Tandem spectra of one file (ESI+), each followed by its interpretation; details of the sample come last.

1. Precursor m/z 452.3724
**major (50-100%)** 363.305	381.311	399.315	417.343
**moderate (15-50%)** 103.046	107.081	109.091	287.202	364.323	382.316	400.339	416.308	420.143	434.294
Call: Tentative composition C27H50NO4+. RT 19.4 min.

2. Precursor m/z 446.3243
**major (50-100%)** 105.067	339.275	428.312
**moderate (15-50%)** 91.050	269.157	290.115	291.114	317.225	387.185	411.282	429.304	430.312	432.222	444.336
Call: Tentative composition C27H44NO4+. This scan alone may not settle the call. Some main peaks are unassigned, so the spectrum may be mixed. RT 19.5 min.

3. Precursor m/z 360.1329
**major (50-100%)** 314.129 [C20H16N3O+]	360.135 [C21H18N3O3+ (precursor)]
**moderate (15-50%)** 315.129
**minor (0-15%)** 140.046 [C5H6N3O2+]	167.058 [C11H7N2+]
Call: [M+H]+ of C21H17N3O3; best candidate, uncertain: O=C(NC(Cc1ccccc1)C(=O)O)c1nccc2c1[nH]c1ccccc12. Class: Carboxylic acids and derivatives. Confidence 0.64. RT 19.5 min.
Structure candidates for C21H17N3O3 [M+H]+, most likely first: O=C(NC(Cc1ccccc1)C(=O)O)c1nccc2c1[nH]c1ccccc12 (64%); O=C(NC(Cc1ccccc1)C(=O)O)c1cc2c(cn1)[nH]c1ccccc12 (4%); not listed (32%)

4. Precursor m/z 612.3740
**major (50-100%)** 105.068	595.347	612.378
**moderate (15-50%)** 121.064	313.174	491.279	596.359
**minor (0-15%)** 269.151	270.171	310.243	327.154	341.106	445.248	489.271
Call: Losses from the precursor: NH3 to 595.347. RT 19.7 min.

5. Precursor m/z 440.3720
**major (50-100%)** 369.313 [C26H41O+]	387.325 [C26H43O2+]
**moderate (15-50%)** 370.318
**minor (0-15%)** 105.071	351.305 [C26H39+]	371.324	388.328
Call: [M+NH4]+ of C26H46O4; a weak lead is CC(CCC(C)(C)O)C1CCC2C3C(O)CC4CC(O)CCC4(C)C3CC(O)C12C or something close to it. Class: Steroids and steroid derivatives. Confidence 0.51. RT 19.9 min.
Structure candidates for C26H46O4 [M+NH4]+, most likely first: CC(CCC(C)(C)O)C1CCC2C3C(O)CC4CC(O)CCC4(C)C3CC(O)C12C (41%); CCC(O)CCC(C)C1CCC2C3C(O)CC4CC(O)CCC4(C)C3CC(O)C12C (10%); not listed (49%)

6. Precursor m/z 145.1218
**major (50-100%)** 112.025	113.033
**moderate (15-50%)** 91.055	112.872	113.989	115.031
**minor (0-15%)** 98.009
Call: Tentative composition C8H17O2+. Some main peaks are unassigned, so the spectrum may be mixed. RT 20.0 min.

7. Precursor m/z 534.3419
**major (50-100%)** 463.288 [C27H43O4S+]
**moderate (15-50%)** 383.327	384.330 [C23H46NOS+]	401.338	402.345	464.288	481.297 [C27H45O5S+]	482.299
**minor (0-15%)** 105.071	365.319 [C24H45S+]	454.391 [C27H52NO4+]	455.398	465.296	483.295
Call: Tentative composition C27H52NO7S+. This scan alone may not settle the call. Confidence 0.78. RT 20.1 min.

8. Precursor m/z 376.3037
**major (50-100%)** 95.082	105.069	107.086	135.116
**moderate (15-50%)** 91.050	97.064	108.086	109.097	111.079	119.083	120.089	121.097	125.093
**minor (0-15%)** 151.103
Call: Tentative composition C20H42NO5+. Some main peaks are unassigned, so the spectrum may be mixed. RT 20.3 min.

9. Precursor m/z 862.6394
**major (50-100%)** 369.280 [C25H37O2+]	370.282	387.286 [C25H39O3+]	440.338 [C25H46NO5+]	441.340	846.616
**moderate (15-50%)** 371.285	388.292	389.293	406.301	442.342	847.615
**minor (0-15%)** 424.318 [C28H42NO2+]	445.293 [C27H41O5+]
Call: Tentative composition C50H88NO10+. This ion alone may not settle the call. Confidence 0.74. RT 20.3 min.

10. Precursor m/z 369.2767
**major (50-100%)** 369.276 [C25H37O2+ (precursor)]
**moderate (15-50%)** 105.068 [C8H9+]
**minor (0-15%)** 91.052 [C7H7+]	95.084 [C7H11+]	107.086 [C8H11+]	119.084 [C9H11+]	121.095	131.092	145.105	273.177	275.206	319.236	337.248 [C24H33O+]	338.259
Call: Tentative composition C25H37O2+. This ion alone may not settle the call. Confidence 0.68. RT 20.4 min.

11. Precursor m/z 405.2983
**major (50-100%)** 369.277 [C25H37O2+]
**moderate (15-50%)** 370.277
**minor (0-15%)** 105.069 [C8H9+]	107.082	119.089	319.241 [C24H31+]	337.251 [C24H33O+]	355.264 [C24H35O2+]	371.285	387.286 [C25H39O3+]
Call: Tentative composition C25H41O4+. This ion alone may not settle the call. Confidence 0.78. RT 20.4 min.

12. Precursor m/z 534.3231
**major (50-100%)** 534.326 [C30H48NO5S+ (precursor)]
**moderate (15-50%)** 126.033	480.295 [C30H42NO2S+]	498.301 [C30H44NO3S+]	516.311 [C30H46NO4S+]
**minor (0-15%)** 98.002	99.023	105.064	127.039	481.296	499.303	500.296	517.317	518.320
Call: Tentative composition C30H48NO5S+. Confidence 0.58. RT 20.5 min.
Structure candidates for C30H47NO5S [M+H]+, most likely first: Cc1ncsc1CCOC(=O)CCC(C)C1CCC2C3C(O)CC4CC(O)CCC4(C)C3CC(O)C12C (in silico) (15%); not listed (85%)

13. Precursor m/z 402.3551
**major (50-100%)** 283.262 [C18H35O2+]	402.353
**moderate (15-50%)** 284.268
**minor (0-15%)** 365.315	369.281	383.321	384.335
Call: [M]+ of C23H48NO4; a weak lead is 2-hexadecanoyloxyethyl-bis(2-hydroxyethyl)-methylazanium, CCCCCCCCCCCCCCCC(=O)OCC[N+](C)(CCO)CCO or something close to it. This scan alone may not settle the call. Confidence 0.63. RT 20.5 min.
Structure candidates, most likely first: 2-hexadecanoyloxyethyl-bis(2-hydroxyethyl)-methylazanium, CCCCCCCCCCCCCCCC(=O)OCC[N+](C)(CCO)CCO as [M]+ (63%); 2-[2-[2-(methylamino)ethoxy]ethoxy]ethyl hexadecanoate, CCCCCCCCCCCCCCCC(=O)OCCOCCOCCNC as [M+H]+ (3%); not listed (34%)

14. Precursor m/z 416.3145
**major (50-100%)** 416.316 [C26H42NO3+ (precursor)]
**moderate (15-50%)** 302.102	323.271 [C24H35+]	341.285 [C24H37O+]
**minor (0-15%)** 95.082	105.070 [C8H9+]	107.079	109.098	119.085 [C9H11+]	133.102 [C10H13+]	135.117 [C10H15+]	336.251 [C20H34NO3+]	342.290	398.357
Call: Likely Glycolithocholic acid, CC(CCC(=O)NCC(=O)O)C1CCC2C3CCC4CC(O)CCC4(C)C3CCC12C or a close isomer (C26H43NO4, [M+H-H2O]+). Class: Steroids and steroid derivatives. Confidence 0.79. RT 20.7 min.
Structure candidates for C26H43NO4 [M+H-H2O]+, most likely first: Glycolithocholic acid, CC(CCC(=O)NCC(=O)O)C1CCC2C3CCC4CC(O)CCC4(C)C3CCC12C (25%); not listed (75%)

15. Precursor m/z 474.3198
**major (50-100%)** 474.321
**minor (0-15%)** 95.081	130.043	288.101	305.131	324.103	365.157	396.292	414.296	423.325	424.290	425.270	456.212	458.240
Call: Tentative composition C28H44NO5+. This ion alone may not settle the call. RT 20.8 min.

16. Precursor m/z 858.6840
**major (50-100%)** 367.301 [C26H39O+]	368.298	438.357 [C26H48NO4+]
**moderate (15-50%)** 280.225 [C17H30NO2+]	369.303	370.310 [C25H40NO+]	385.306 [C26H41O2+]	386.309	437.268 [C28H37O4+]	439.117	439.373 [C27H51O4+]	441.241	443.310 [C28H43O4+]	842.671
Call: Ion C52H92NO8+, likely [2M+NH4]+ of C26H44O4; structure open. Class: Steroids and steroid derivatives. This ion alone may not settle the call. Confidence 0.83. RT 20.9 min.

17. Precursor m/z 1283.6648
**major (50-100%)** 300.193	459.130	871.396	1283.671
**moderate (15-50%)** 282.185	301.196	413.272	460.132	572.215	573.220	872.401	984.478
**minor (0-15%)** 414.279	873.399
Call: [M+H]+ of C64H90N12O16; a weak lead is Actinomycin Pip 2, Cc1c2oc3c(C)ccc(C(=O)NC4C(O)=NC(C(C)C)C(=O)N5CCCCC5C(=O)N(C)CC(=O)N(C)C(C(C)C)C(=O)OC4C)c3nc-2c(C(=O)NC2C(O)=NC(C(C)C)C(=O)N3CCCCC3C(=O)N(C)CC(=O)N(C)C(C(C)C)C(=O)OC2C)c(N)c1=O or something close to it. Class: Peptidomimetics. Confidence 0.51. RT 21.1 min.

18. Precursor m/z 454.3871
**major (50-100%)** 365.320 [C27H41+]	383.329 [C27H43O+]
**moderate (15-50%)** 366.323	384.332
**minor (0-15%)** 105.070 [C8H9+]	107.086 [C8H11+]	119.089	381.323	385.339	401.344 [C27H45O2+]	402.345	417.324
Call: [M+NH4]+ of C27H48O4; a weak lead is 5beta-cholestane-3alpha,7alpha,12alpha,26-tetrol, CC(CO)CCCC(C)C1CCC2C3C(O)CC4CC(O)CCC4(C)C3CC(O)C12C or something close to it. Class: Steroids and steroid derivatives. Confidence 0.57. RT 21.1 min.
Structure candidates for C27H48O4 [M+NH4]+, most likely first: Cholestane-3,7,12,25-tetrol, CC(CCCC(C)(C)O)C1CCC2C3C(O)CC4CC(O)CCC4(C)C3CC(O)C12C (8%); 5beta-Cholestane-3alpha,7alpha,12alpha,23-tetrol, CC(C)CC(O)CC(C)C1CCC2C3C(O)CC4CC(O)CCC4(C)C3CC(O)C12C (5%); 5beta-cholestane-3alpha,7alpha,12alpha,24-tetrol, CC(C)C(O)CCC(C)C1CCC2C3C(O)CC4CC(O)CCC4(C)C3CC(O)C12C (4%); 5beta-cholestane-3alpha,7alpha,12alpha,26-tetrol, CC(CO)CCCC(C)C1CCC2C3C(O)CC4CC(O)CCC4(C)C3CC(O)C12C (3%); not listed (80%)

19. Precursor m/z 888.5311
**major (50-100%)** 365.322 [C27H41+]	383.330 [C27H43O+]	454.384 [C27H52NO4+]
**moderate (15-50%)** 309.112 [C19H17O4+]	366.320	384.336	873.717	874.723
**minor (0-15%)** 109.098	310.119 [C22H16NO+]	401.337 [C27H45O2+]	455.402 [C28H55O4+]	855.706	856.707
Call: Tentative composition C45H78NO16+. Confidence 0.53. RT 21.1 min.

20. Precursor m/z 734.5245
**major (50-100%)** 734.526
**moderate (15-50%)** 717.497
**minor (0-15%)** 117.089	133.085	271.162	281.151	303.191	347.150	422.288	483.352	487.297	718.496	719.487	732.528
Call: Ranked ion formulas (unconfirmed): C41H72N3O8+, score 0.15. Losses from the precursor: NH3 to 717.497. RT 21.4 min.

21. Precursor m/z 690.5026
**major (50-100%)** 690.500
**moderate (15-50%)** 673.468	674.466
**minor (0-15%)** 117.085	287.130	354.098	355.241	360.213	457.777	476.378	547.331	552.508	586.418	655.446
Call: Losses from the precursor: NH3 to 673.468. RT 21.4 min.

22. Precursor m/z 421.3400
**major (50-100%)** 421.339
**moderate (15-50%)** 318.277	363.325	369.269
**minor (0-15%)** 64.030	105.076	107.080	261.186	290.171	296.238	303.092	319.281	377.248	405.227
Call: Tentative composition C23H46N2NaO3+. This ion alone may not settle the call. RT 21.7 min.

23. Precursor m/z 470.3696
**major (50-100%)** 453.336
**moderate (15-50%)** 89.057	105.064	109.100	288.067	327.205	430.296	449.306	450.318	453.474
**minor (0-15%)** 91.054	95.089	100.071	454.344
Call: By mass alone: 105.064 C3H9N2O2+. RT 21.7 min.

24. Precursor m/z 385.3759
**major (50-100%)** 324.326 [C21H42NO+]
**moderate (15-50%)** 325.328	385.379 [C23H49N2O2+ (precursor)]
**minor (0-15%)** 326.334
Call: Tentative composition C23H49N2O2+. Confidence 0.72. RT 21.9 min.
Structure candidates for C23H48N2O2 [M+H]+, most likely first: N-[3-(2-hydroxyethylamino)propyl]octadecanamide, CCCCCCCCCCCCCCCCCC(=O)NCCCNCCO (8%); N,N-dimethyl-3-(octadecanoylamino)propan-1-amine oxide, CCCCCCCCCCCCCCCCCC(=O)NCCC[N+](C)(C)[O-] (6%); CC(C)CCCCCCCCCCCCCCC(=O)NCCC[N+](C)(C)[O-] (6%); N-[2-(2-hydroxyethylamino)ethyl]nonadecanamide, CCCCCCCCCCCCCCCCCCC(=O)NCCNCCO (4%); not listed (76%)

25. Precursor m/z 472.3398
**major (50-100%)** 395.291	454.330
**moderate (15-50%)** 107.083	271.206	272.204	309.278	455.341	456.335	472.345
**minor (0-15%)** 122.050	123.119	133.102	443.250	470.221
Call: Losses from the precursor: H2O to 454.330. RT 21.9 min.

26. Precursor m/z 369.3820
**major (50-100%)** 324.326 [C21H42NO+]	369.383 [C23H49N2O+ (precursor)]
**minor (0-15%)** 325.329
Call: Likely Stearamidopropyl dimethylamine, CCCCCCCCCCCCCCCCCC(=O)NCCCN(C)C or a close isomer (C23H48N2O, [M+H]+). Class: Fatty Acyls. Confidence 0.80. RT 22.0 min.
Structure candidates for C23H48N2O [M+H]+, most likely first: Stearamidopropyl dimethylamine, CCCCCCCCCCCCCCCCCC(=O)NCCCN(C)C (80%); not listed (20%)

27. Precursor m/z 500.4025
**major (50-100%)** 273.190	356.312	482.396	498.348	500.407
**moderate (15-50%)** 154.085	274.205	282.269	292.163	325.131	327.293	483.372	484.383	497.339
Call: Losses from the precursor: NH3 to 483.372. RT 22.3 min.

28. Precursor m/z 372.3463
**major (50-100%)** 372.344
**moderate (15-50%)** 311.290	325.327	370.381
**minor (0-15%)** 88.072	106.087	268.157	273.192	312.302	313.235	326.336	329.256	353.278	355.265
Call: Tentative composition C22H46NO3+. RT 22.5 min.

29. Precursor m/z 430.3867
**major (50-100%)** 311.295 [C20H39O2+]	430.388 [C25H52NO4+ (precursor)]
**moderate (15-50%)** 312.297
Call: [M]+ of C25H52NO4; a weak lead is bis(2-hydroxyethyl)-methyl-(2-octadecanoyloxyethyl)azanium, CCCCCCCCCCCCCCCCCC(=O)OCC[N+](C)(CCO)CCO or something close to it. Confidence 0.62. RT 22.6 min.
Structure candidates, most likely first: bis(2-hydroxyethyl)-methyl-(2-octadecanoyloxyethyl)azanium, CCCCCCCCCCCCCCCCCC(=O)OCC[N+](C)(CCO)CCO as [M]+ (62%); 2-(2-prop-2-enoxyethoxy)ethyl octadecanoate, C=CCOCCOCCOC(=O)CCCCCCCCCCCCCCCCC as [M+NH4]+ (4%); 2-[2-[2-(methylamino)ethoxy]ethoxy]ethyl octadecanoate, CCCCCCCCCCCCCCCCCC(=O)OCCOCCOCCNC as [M+H]+ (3%); not listed (31%)

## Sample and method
Species: Bacteria (unidentified marine isolate)
Instrument: micrOTOF-Q II
Study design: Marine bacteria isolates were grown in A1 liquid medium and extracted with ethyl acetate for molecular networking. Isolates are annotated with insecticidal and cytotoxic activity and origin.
Sample: extract: ethyl acetate; medium: A1 liquid medium; material: bacterial culture extract; method: C18 reverse phase, ESI positive, micrOTOF-Q II; insecticidal activity class: C
Title: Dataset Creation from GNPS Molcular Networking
